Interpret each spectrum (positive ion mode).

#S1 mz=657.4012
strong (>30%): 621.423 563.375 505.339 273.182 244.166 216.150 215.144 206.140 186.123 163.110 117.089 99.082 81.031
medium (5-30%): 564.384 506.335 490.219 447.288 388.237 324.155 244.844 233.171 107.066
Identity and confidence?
No formula scored well. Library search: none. RT = 10.8 min

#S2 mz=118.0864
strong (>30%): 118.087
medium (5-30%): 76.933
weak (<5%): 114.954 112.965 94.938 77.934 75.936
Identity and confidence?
Tentative composition C5H12NO2+. A better scan would help confirm this. RT = 10.8 min

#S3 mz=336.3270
strong (>30%): 336.327 [C22H42NO+ precursor] 319.302 [C22H39O+]
medium (5-30%): 320.304 301.289 [C22H37+] 288.882 266.243 254.250 235.247 224.207 219.209 210.185 [C13H24NO+] 198.187 [C12H24NO+] 189.167 168.140 142.124 [C8H16NO+] 135.118 [C10H15+] 121.101 [C9H13+] 109.103 97.100 95.086 [C7H11+] 83.086 [C6H11+] 81.070 [C6H9+]
Identity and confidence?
Tentative composition C22H42NO+. RT = 10.7 min

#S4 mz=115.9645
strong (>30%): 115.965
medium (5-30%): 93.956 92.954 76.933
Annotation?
Reads as inorganic or metal-containing ion. A better scan would help confirm this. RT = 10.7 min

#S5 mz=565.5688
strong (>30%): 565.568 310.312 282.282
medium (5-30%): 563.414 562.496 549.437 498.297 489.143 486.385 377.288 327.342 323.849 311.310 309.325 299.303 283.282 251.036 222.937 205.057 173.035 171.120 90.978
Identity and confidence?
Tentative composition C36H73N2O2+. A better scan would help confirm this. RT = 10.8 min

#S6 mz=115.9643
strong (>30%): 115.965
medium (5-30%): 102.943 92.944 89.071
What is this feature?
Reads as inorganic or metal-containing ion. A better scan would help confirm this. RT = 10.7 min

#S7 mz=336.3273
strong (>30%): 336.327 [C22H42NO+ precursor] 319.302 [C22H39O+]
medium (5-30%): 320.303 301.291 [C22H37+] 263.236 255.254 252.233 [C16H30NO+] 238.215 184.175 179.142 162.909 149.135 142.101 128.105 126.134 125.098 123.117 [C9H15+] 114.094 109.101 [C8H13+] 95.088 86.062 81.069
Annotation?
Tentative composition C22H42NO+. RT = 10.7 min

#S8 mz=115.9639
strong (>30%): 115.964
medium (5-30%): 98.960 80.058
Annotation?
Reads as inorganic or metal-containing ion. A better scan would help confirm this. RT = 10.8 min

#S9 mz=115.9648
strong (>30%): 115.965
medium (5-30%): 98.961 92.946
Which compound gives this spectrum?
Reads as inorganic or metal-containing ion. A better scan would help confirm this. RT = 10.9 min

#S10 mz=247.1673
strong (>30%): 124.088 [C6H10N3+]
medium (5-30%): 247.170 [C12H19N6+ precursor] 238.157 231.037 221.153 211.882 206.131 187.986 173.084 165.115 [C8H13N4+] 163.964 148.088 [C8H10N3+] 125.092 111.009 107.967
weak (<5%): 189.116 179.026 167.161 166.983 158.990 83.928
Which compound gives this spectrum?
Tentative composition C12H19N6+. A better scan would help confirm this. RT = 10.6 min

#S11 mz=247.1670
strong (>30%): 124.087 [C6H10N3+]
medium (5-30%): 247.165 [C12H19N6+ precursor] 232.128 230.138 221.149 214.131 212.145 207.133 203.142 199.986 189.998 188.084 173.031 163.096 148.088 [C8H10N3+] 146.069 145.051 [C7H5N4+] 142.990 125.092 90.976
weak (<5%): 208.013 175.985
Which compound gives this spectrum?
Tentative composition C12H19N6+. A better scan would help confirm this. RT = 10.6 min

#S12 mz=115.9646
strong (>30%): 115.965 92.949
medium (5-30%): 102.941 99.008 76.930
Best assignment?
Reads as inorganic or metal-containing ion. RT = 10.6 min

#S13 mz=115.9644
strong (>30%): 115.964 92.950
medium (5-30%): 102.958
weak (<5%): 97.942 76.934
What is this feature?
Reads as inorganic or metal-containing ion. RT = 10.7 min

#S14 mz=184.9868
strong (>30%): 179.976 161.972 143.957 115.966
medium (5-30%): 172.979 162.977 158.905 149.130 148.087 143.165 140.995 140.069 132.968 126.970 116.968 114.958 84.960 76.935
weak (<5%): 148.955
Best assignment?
Reads as inorganic or metal-containing ion. RT = 10.8 min

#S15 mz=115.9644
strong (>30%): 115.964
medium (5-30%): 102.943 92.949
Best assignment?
Reads as inorganic or metal-containing ion. A better scan would help confirm this. RT = 10.9 min

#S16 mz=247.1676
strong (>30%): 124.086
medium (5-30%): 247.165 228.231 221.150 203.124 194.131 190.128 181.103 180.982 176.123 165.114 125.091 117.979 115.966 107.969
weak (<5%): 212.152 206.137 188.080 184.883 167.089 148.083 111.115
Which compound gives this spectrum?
Tentative composition C12H19N6+. A better scan would help confirm this. RT = 10.6 min

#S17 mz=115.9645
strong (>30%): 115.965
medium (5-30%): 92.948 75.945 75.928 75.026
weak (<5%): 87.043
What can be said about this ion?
Reads as inorganic or metal-containing ion. RT = 10.7 min

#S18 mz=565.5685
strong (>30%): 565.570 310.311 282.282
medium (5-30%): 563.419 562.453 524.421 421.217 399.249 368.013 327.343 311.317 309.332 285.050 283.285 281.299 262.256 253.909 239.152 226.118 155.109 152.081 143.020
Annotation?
Tentative composition C36H73N2O2+. RT = 10.9 min

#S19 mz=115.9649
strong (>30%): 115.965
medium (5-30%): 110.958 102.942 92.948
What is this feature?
Reads as inorganic or metal-containing ion. A better scan would help confirm this. RT = 10.7 min

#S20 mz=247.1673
strong (>30%): 247.167 [C12H19N6+ precursor] 124.088 [C6H10N3+]
medium (5-30%): 229.096 223.028 221.155 212.138 205.047 203.888 190.921 189.992 189.064 165.111 159.003 148.147 125.091 104.991 88.038 83.065 79.055 [C6H7+]
weak (<5%): 149.098 148.088 [C8H10N3+] 99.115
What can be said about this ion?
Tentative composition C12H19N6+. RT = 10.7 min

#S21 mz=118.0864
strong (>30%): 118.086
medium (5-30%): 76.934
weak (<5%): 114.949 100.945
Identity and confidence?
The ion is C5H12NO2+. RT = 10.6 min

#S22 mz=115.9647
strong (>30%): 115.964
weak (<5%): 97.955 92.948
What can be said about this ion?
Reads as inorganic or metal-containing ion. A better scan would help confirm this. RT = 10.6 min

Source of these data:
MS platform: maXis 4G
Sample: run type: blank
Project: Nobel twin study blood plasma
